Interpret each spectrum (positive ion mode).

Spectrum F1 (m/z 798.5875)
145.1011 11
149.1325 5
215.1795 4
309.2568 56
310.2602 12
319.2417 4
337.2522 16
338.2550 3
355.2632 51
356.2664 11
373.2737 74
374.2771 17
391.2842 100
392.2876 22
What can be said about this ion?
[2M+NH4]+ of C24H38O4; probably 12-Ketolithocholic acid, CC(CCC(=O)O)C1CCC2C3CCC4CC(O)CCC4(C)C3CC(=O)C12C or a near isomer. Class: Steroids and steroid derivatives. Another ion of the same compound would help confirm this. Confidence 0.78. Eluted at 284 s.
Peak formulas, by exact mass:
- m/z 391.2842 C24H39O4+
- m/z 373.2737 C24H37O3+
- m/z 355.2632 C24H35O2+
- m/z 337.2522 C24H33O+
- m/z 319.2417 C24H31+
- m/z 309.2568 C23H33+
- m/z 215.1795 C16H23+
- m/z 149.1325 C11H17+
- m/z 145.1011 C11H13+

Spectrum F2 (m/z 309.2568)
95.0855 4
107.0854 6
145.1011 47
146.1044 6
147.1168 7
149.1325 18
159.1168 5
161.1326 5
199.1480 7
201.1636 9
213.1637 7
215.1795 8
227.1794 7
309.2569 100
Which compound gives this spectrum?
Tentative composition C23H33+. Possibly formed in the source. Confidence 0.87. Eluted at 284 s.
Peak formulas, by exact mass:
- m/z 309.2569 precursor
- m/z 227.1794 C17H23+ (loss of C6H10)
- m/z 215.1795 C16H23+ (loss of C7H10)
- m/z 213.1637 C16H21+ (loss of C7H12)
- m/z 201.1636 C15H21+
- m/z 199.1480 C15H19+
- m/z 161.1326 C12H17+
- m/z 159.1168 C12H15+
- m/z 149.1325 C11H17+
- m/z 147.1168 C11H15+
- m/z 145.1011 C11H13+
- m/z 107.0854 C8H11+
- m/z 95.0855 C7H11+

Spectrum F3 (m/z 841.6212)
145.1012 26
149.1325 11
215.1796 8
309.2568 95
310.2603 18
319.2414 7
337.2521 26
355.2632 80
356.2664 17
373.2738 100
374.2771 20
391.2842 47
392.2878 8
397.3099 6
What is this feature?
Low-mass fragments fit 149.1325 C11H17+, 145.1012 C11H13+. Formula: undetermined. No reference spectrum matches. Eluted at 285 s.

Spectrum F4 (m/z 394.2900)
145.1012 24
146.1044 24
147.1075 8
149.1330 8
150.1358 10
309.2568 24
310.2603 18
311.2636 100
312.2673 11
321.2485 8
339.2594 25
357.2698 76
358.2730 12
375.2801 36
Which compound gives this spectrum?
Low-mass fragments fit 149.1330 C11H17+, 145.1012 C11H13+. Formula: undetermined. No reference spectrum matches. Eluted at 285 s.

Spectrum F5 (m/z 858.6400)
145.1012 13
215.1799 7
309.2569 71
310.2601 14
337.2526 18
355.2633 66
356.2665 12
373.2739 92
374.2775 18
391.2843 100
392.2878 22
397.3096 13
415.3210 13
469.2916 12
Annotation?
Low-mass fragments fit 145.1012 C11H13+. Formula: undetermined. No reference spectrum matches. Eluted at 285 s.

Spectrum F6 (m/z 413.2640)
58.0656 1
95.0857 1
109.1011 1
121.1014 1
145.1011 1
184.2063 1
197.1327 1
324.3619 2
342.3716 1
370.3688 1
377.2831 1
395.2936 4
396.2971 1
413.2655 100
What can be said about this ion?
Likely formula C24H38O4 ([M+Na]+, ion C24H38NaO4+). A better scan would help confirm this. Confidence 0.85. Eluted at 287 s.
Possible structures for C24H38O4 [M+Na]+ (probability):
- CC(CCC(=O)O)C1CCC2C3CC(=O)C4CC(O)CCC4(C)C3CCC12C: 0.06
- 3alpha,7beta-Dihydroxy-5beta-chol-22-en-24-oic Acid, CC(C=CC(=O)O)C1CCC2C3C(O)CC4CC(O)CCC4(C)C3CCC12C: 0.05
- 12alpha-hydroxy-3-oxo-5beta-cholan-24-oate, CC(CCC(=O)O)C1CCC2C3CCC4CC(=O)CCC4(C)C3CC(O)C12C: 0.03
- none of these: 0.86
Peak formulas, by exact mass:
- m/z 413.2655 precursor
- m/z 197.1327 C15H17+
- m/z 145.1011 C11H13+
- m/z 121.1014 C9H13+
- m/z 109.1011 C8H13+
- m/z 95.0857 C7H11+

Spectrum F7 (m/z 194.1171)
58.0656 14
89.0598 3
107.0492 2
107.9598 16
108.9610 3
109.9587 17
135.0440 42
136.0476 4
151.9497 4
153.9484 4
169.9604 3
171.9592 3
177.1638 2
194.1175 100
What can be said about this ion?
Likely formula C11H15NO2 ([M+H]+, ion C11H16NO2+). Class: Benzene and substituted derivatives. Confidence 0.90. Eluted at 287 s.
Peak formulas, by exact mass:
- m/z 194.1175 precursor
- m/z 135.0440 C8H7O2+ (loss of C3H9N)
- m/z 107.0492 C7H7O+ (loss of C4H9NO)
- m/z 58.0656 C3H8N+

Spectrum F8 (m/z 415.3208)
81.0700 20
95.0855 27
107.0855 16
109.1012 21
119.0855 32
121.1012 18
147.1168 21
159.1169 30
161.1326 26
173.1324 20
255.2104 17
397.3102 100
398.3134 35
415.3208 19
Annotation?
[M+H-2H2O]+ of C27H46O5; probably trihydroxycholestanoic acid, CC(CCCC(C)C1CCC2C3C(O)CC4CC(O)CCC4(C)C3CC(O)C12C)C(=O)O or a near isomer. Class: Steroids and steroid derivatives. Confidence 0.82. Eluted at 287 s.
Possible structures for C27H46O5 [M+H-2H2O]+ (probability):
- trihydroxycholestanoic acid, CC(CCCC(C)C1CCC2C3C(O)CC4CC(O)CCC4(C)C3CC(O)C12C)C(=O)O: 0.21
- CC(CCCC(C)C1CC(O)C2C3C(O)CC4CC(O)CCC4(C)C3CCC12C)C(=O)O: 0.06
- CCC1C(O)C2C(CC(O)C3(C)C(C(C)CC(C)C(=O)O)CCC23)C2(C)CCC(O)CC12: 0.04
- none of these: 0.69
Peak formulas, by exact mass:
- m/z 415.3208 precursor
- m/z 397.3102 C27H41O2+ (loss of H2O)
- m/z 255.2104 C19H27+
- m/z 173.1324 C13H17+
- m/z 161.1326 C12H17+
- m/z 159.1169 C12H15+
- m/z 147.1168 C11H15+
- m/z 121.1012 C9H13+
- m/z 119.0855 C9H11+
- m/z 109.1012 C8H13+
- m/z 107.0855 C8H11+
- m/z 95.0855 C7H11+
- m/z 81.0700 C6H9+

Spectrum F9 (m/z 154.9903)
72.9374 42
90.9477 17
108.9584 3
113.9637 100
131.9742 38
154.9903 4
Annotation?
Likely inorganic or metal-containing ion. Confidence 0.80. Eluted at 287 s.

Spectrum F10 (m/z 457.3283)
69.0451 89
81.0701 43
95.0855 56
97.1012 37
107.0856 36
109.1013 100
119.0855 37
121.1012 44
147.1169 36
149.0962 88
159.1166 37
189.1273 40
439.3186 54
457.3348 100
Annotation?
Tentative composition C29H45O4+. Confidence 0.50. Eluted at 288 s.
Peak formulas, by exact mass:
- m/z 457.3348 precursor
- m/z 439.3186 C29H43O3+ (loss of H2O)
- m/z 189.1273 C13H17O+
- m/z 159.1166 C12H15+
- m/z 149.0962 C10H13O+
- m/z 147.1169 C11H15+
- m/z 121.1012 C9H13+
- m/z 119.0855 C9H11+
- m/z 109.1013 C8H13+
- m/z 107.0856 C8H11+
- m/z 97.1012 C7H13+
- m/z 95.0855 C7H11+
- m/z 81.0701 C6H9+

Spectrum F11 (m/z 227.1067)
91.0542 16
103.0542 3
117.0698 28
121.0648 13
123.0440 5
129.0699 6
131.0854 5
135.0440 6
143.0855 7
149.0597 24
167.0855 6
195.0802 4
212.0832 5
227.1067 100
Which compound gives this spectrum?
[M+H]+ of C15H14O2; best candidate, uncertain: Pinosylvin methyl ether, COc1cc(O)cc(C=Cc2ccccc2)c1. Class: Stilbenes. Confidence 0.65. Eluted at 288 s.
Possible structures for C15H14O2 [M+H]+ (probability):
- Pinosylvin methyl ether, COc1cc(O)cc(C=Cc2ccccc2)c1: 0.65
- C=C1C(OC)=CC(=O)C1C=Cc1ccccc1: 0.04
- 5-methoxy-2-[(E)-2-phenylethenyl]phenol, COc1ccc(C=Cc2ccccc2)c(O)c1: 0.03
- none of these: 0.28
Peak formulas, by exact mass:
- m/z 227.1067 precursor
- m/z 212.0832 C14H12O2+•
- m/z 195.0802 C14H11O+ (loss of CH4O)
- m/z 167.0855 C13H11+ (loss of C2H4O2)
- m/z 149.0597 C9H9O2+ (loss of C6H6)
- m/z 143.0855 C11H11+ (loss of C4H4O2)
- m/z 135.0440 C8H7O2+ (loss of C7H8)
- m/z 131.0854 C10H11+ (loss of C5H4O2)
- m/z 129.0699 C10H9+ (loss of C5H6O2)
- m/z 123.0440 C7H7O2+
- m/z 121.0648 C8H9O+
- m/z 117.0698 C9H9+
- m/z 103.0542 C8H7+
- m/z 91.0542 C7H7+

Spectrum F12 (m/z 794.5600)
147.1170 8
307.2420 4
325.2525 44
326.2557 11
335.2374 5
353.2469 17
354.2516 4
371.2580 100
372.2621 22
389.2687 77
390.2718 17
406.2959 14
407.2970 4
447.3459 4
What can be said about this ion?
[2M+NH4]+ of C24H36O4; best candidate, uncertain: 3,12-Diketocholanic acid, CC(CCC(=O)O)C1CCC2C3CCC4CC(=O)CCC4(C)C3CC(=O)C12C. Class: Steroids and steroid derivatives. Another ion of the same compound would help confirm this. Confidence 0.53. Eluted at 289 s.
Peak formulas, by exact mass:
- m/z 406.2959 C24H40NO4+
- m/z 389.2687 C24H37O4+
- m/z 371.2580 C24H35O3+
- m/z 353.2469 C24H33O2+
- m/z 335.2374 C24H31O+
- m/z 325.2525 C23H33O+
- m/z 147.1170 C11H15+

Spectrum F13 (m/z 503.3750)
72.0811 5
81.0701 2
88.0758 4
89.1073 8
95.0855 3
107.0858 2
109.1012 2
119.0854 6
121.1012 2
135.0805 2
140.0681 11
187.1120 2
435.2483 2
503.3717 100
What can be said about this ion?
Tentative composition C31H51O5+. A better scan would help confirm this. Eluted at 290 s.

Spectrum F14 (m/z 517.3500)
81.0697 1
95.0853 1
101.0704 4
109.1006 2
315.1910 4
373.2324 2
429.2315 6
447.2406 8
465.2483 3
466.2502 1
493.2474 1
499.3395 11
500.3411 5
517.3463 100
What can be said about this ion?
Tentative composition C29H50NaO6+. Eluted at 290 s.

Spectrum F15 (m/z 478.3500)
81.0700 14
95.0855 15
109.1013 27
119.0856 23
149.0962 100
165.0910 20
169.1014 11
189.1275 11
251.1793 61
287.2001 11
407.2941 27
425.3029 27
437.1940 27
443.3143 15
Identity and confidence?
Tentative composition C28H48NO5+. Another ion of the same compound would help confirm this. Confidence 0.84. Eluted at 290 s.
Peak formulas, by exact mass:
- m/z 443.3143 C28H43O4+ (loss of H2O + NH3)
- m/z 425.3029 C28H41O3+ (loss of 2 H2O + NH3)
- m/z 407.2941 C28H39O2+ (loss of H9NO3)
- m/z 287.2001 C19H27O2+
- m/z 251.1793 C19H23+
- m/z 189.1275 C13H17O+
- m/z 169.1014 C13H13+
- m/z 165.0910 C10H13O2+
- m/z 149.0962 C10H13O+
- m/z 119.0856 C9H11+
- m/z 109.1013 C8H13+
- m/z 95.0855 C7H11+
- m/z 81.0700 C6H9+

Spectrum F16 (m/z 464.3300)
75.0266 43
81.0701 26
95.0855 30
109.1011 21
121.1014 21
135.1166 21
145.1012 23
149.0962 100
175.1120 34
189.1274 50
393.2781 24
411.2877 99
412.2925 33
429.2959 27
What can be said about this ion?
Low-mass fragments fit 145.1012 C11H13+, 135.1166 C10H15+, 121.1014 C9H13+, 109.1011 C8H13+, 95.0855 C7H11+, 81.0701 C6H9+. Formula: undetermined. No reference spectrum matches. Eluted at 292 s.

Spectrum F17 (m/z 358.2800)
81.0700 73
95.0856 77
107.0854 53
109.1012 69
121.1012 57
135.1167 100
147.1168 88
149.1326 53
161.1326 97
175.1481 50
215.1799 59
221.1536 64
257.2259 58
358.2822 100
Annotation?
Low-mass fragments fit 149.1326 C11H17+, 147.1168 C11H15+, 135.1167 C10H15+, 121.1012 C9H13+, 109.1012 C8H13+, 107.0854 C8H11+, 95.0856 C7H11+, 81.0700 C6H9+. Formula: undetermined. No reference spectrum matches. Eluted at 292 s.

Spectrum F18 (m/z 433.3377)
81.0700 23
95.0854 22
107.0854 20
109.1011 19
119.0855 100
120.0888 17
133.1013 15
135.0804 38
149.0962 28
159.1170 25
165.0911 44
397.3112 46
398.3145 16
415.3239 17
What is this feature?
Low-mass fragments fit 159.1170 C12H15+, 133.1013 C10H13+, 119.0855 C9H11+, 109.1011 C8H13+, 107.0854 C8H11+, 95.0854 C7H11+, 81.0700 C6H9+. Formula: undetermined. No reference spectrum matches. Eluted at 293 s.

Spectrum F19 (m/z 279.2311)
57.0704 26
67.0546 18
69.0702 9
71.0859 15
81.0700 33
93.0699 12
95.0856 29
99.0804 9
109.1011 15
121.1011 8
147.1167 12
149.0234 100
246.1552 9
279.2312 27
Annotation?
Composition C18H31O2+; not identified further. Class: Fatty Acyls. Confidence 1.00. Eluted at 293 s.
Peak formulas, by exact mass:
- m/z 279.2312 precursor
- m/z 147.1167 C11H15+
- m/z 121.1011 C9H13+
- m/z 109.1011 C8H13+
- m/z 99.0804 C6H11O+
- m/z 95.0856 C7H11+
- m/z 93.0699 C7H9+
- m/z 81.0700 C6H9+
- m/z 71.0859 C5H11+
- m/z 69.0702 C5H9+
- m/z 67.0546 C5H7+
- m/z 57.0704 C4H9+

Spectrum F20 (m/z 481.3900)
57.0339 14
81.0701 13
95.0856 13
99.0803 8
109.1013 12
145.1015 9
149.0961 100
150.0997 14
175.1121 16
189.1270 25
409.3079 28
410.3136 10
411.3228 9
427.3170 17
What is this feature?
Tentative composition C29H53O5+. Another ion of the same compound would help confirm this. Confidence 0.53. Eluted at 294 s.
Peak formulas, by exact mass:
- m/z 411.3228 C28H43O2+ (loss of CH10O3)
- m/z 189.1270 C13H17O+
- m/z 175.1121 C12H15O+
- m/z 149.0961 C10H13O+
- m/z 145.1015 C11H13+
- m/z 109.1013 C8H13+
- m/z 99.0803 C6H11O+
- m/z 95.0856 C7H11+
- m/z 81.0701 C6H9+
- m/z 57.0339 C3H5O+

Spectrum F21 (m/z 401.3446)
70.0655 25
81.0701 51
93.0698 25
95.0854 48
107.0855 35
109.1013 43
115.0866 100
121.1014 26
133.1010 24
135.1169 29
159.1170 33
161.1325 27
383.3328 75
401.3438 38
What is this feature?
Precursor loses H2O to 383.3328. Low-mass fragments fit 161.1325 C12H17+, 159.1170 C12H15+, 135.1169 C10H15+, 133.1010 C10H13+, 121.1014 C9H13+, 115.0866 C5H11N2O+, 109.1013 C8H13+, 107.0855 C8H11+, 95.0854 C7H11+, 93.0698 C7H9+, 81.0701 C6H9+, 70.0655 C4H8N+. Commonly read as 70.0655 (proline immonium), though other structures fit. Formula: undetermined. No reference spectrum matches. Eluted at 294 s.

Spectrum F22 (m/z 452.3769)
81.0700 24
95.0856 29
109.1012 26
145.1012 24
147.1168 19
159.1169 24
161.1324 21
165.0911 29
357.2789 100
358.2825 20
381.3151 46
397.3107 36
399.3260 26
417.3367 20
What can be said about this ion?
Tentative composition C27H50NO4+. A better scan would help confirm this. Confidence 0.72. Eluted at 295 s.
Possible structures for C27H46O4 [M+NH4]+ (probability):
- 3alpha,7alpha,12alpha-trihydroxy-5beta-cholestan-26-al, CC(C=O)CCCC(C)C1CCC2C3C(O)CC4CC(O)CCC4(C)C3CC(O)C12C: 0.07
- 5-Cholestene-3beta,7alpha,12alpha,25-tetrol, CC(CCCC(C)(C)O)C1CCC2C3C(O)C=C4CC(O)CCC4(C)C3CC(O)C12C: 0.03
- none of these: 0.90
Peak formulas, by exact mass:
- m/z 417.3367 C27H45O3+ (loss of H2O + NH3)
- m/z 399.3260 C27H43O2+ (loss of 2 H2O + NH3)
- m/z 381.3151 C27H41O+ (loss of H9NO3)
- m/z 357.2789 C24H37O2+ (loss of C3H13NO2)
- m/z 165.0911 C10H13O2+
- m/z 161.1324 C12H17+
- m/z 159.1169 C12H15+
- m/z 147.1168 C11H15+
- m/z 145.1012 C11H13+
- m/z 109.1012 C8H13+
- m/z 95.0856 C7H11+
- m/z 81.0700 C6H9+

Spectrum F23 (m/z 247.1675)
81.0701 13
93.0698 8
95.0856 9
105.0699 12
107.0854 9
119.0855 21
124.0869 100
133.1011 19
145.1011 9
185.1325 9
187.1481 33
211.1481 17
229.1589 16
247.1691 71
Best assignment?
Composition C16H23O2+; not identified further. Possibly formed in the source. Confidence 1.00. Eluted at 296 s.
Peak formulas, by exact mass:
- m/z 247.1691 precursor
- m/z 229.1589 C16H21O+ (loss of H2O)
- m/z 211.1481 C16H19+ (loss of 2 H2O)
- m/z 187.1481 C14H19+ (loss of C2H4O2)
- m/z 185.1325 C14H17+ (loss of C2H6O2)
- m/z 145.1011 C11H13+
- m/z 133.1011 C10H13+
- m/z 119.0855 C9H11+
- m/z 107.0854 C8H11+
- m/z 105.0699 C8H9+
- m/z 95.0856 C7H11+
- m/z 93.0698 C7H9+
- m/z 81.0701 C6H9+

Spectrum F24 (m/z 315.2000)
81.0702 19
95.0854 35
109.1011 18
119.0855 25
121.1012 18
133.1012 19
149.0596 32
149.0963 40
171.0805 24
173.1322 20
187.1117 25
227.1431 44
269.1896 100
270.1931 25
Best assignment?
Low-mass fragments fit 121.1012 C9H13+, 109.1011 C8H13+, 95.0854 C7H11+, 81.0702 C6H9+. Formula: undetermined. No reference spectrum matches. Eluted at 296 s.

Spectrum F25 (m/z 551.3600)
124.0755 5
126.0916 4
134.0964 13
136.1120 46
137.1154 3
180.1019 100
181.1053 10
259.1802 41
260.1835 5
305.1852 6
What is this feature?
Low-mass fragments fit 136.1120 C9H14N+, 134.0964 C9H12N+. Formula: undetermined. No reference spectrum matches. Eluted at 296 s.

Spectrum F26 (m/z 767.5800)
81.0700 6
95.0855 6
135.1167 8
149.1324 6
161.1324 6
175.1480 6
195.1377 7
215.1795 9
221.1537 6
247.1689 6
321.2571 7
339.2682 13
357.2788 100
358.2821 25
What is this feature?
Tentatively CC(CCC(=O)OC1CCC2(C)C(CCC3C2CC(O)C2(C)C(C(C)CCC(=O)O)CCC32)C1)C1CCC2C3CCC4CC(O)CCC4(C)C3CC(O)C12C or a related isomer (C48H78O7, [M+H]+). Class: Steroids and steroid derivatives. Confidence 0.51. Eluted at 298 s.
Peak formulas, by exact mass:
- m/z 357.2788 C24H37O2+
- m/z 339.2682 C24H35O+
- m/z 321.2571 C24H33+
- m/z 247.1689 C16H23O2+
- m/z 221.1537 C14H21O2+
- m/z 215.1795 C16H23+
- m/z 195.1377 C12H19O2+
- m/z 175.1480 C13H19+
- m/z 161.1324 C12H17+
- m/z 149.1324 C11H17+
- m/z 135.1167 C10H15+
- m/z 95.0855 C7H11+
- m/z 81.0700 C6H9+

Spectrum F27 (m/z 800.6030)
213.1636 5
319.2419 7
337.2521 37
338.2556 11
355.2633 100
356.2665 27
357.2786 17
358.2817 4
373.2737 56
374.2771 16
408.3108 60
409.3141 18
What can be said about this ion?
Tentative composition C48H82NO8+. Another ion of the same compound would help confirm this. Confidence 0.78. Eluted at 298 s.
Peak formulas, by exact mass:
- m/z 408.3108 C24H42NO4+
- m/z 373.2737 C24H37O3+
- m/z 357.2786 C24H37O2+
- m/z 355.2633 C24H35O2+
- m/z 337.2521 C24H33O+
- m/z 319.2419 C24H31+
- m/z 213.1636 C16H21+

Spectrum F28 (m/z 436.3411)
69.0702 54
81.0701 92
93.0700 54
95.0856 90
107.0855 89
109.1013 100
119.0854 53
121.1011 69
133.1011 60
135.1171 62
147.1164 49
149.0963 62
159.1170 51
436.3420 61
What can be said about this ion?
Tentative formulas, best first: C26H46NO4+ (score 0.78, explains 100%). The first would be C26H45NO4 as [M+H]+. Assuming C26H46NO4+: fragments: 159.1170 C12H15+, 149.0963 C10H13O+, 147.1164 C11H15+, 135.1171 C10H15+, 133.1011 C10H13+, 121.1011 C9H13+, 119.0854 C9H11+, 109.1013 C8H13+, 107.0855 C8H11+, 95.0856 C7H11+, 93.0700 C7H9+, 81.0701 C6H9+, 69.0702 C5H9+. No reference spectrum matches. Eluted at 300 s.

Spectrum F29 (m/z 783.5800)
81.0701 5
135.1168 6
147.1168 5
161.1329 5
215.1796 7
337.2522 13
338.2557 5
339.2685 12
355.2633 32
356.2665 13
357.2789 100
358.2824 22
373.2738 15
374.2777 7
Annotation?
Tentatively CC(CCC(=O)O)C1CCC2C3C(O)CC4CC(OC(=O)CCC(C)C5CCC6C7C(O)CC8CC(O)CCC8(C)C7CC(O)C56C)CCC4(C)C3CCC12C or a related isomer (C48H78O8, [M+H]+). Confidence 0.51. Eluted at 300 s.
Possible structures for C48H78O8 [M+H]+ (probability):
- CC(CCC(=O)O)C1CCC2C3C(O)CC4CC(OC(=O)CCC(C)C5CCC6C7C(O)CC8CC(O)CCC8(C)C7CC(O)C56C)CCC4(C)C3CCC12C: 0.38
- CC(CCC(=O)OC1CCC2(C)C(C1)CC(O)C1C2CC(O)C2(C)C(C(C)CCC(=O)O)CCC12)C1CCC2C3CCC4CC(O)CCC4(C)C3CC(O)C12C: 0.10
- CC(CCC(=O)OC1CCC2(C)C(C1)CC(O)C1C2CC(O)C2(C)C(C(C)CCC(=O)O)CCC12)C1CCC2C3C(O)CC4CC(O)CCC4(C)C3CCC12C: 0.07
- none of these: 0.45
Peak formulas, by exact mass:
- m/z 373.2738 C24H37O3+
- m/z 357.2789 C24H37O2+
- m/z 355.2633 C24H35O2+
- m/z 339.2685 C24H35O+
- m/z 337.2522 C24H33O+
- m/z 215.1796 C16H23+
- m/z 161.1329 C12H17+
- m/z 147.1168 C11H15+
- m/z 135.1168 C10H15+
- m/z 81.0701 C6H9+

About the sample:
Species: Rattus norvegicus
Instrument: Q Exactive
Sample metadata: material: feces
Dataset: ONR RatStudy
Accession: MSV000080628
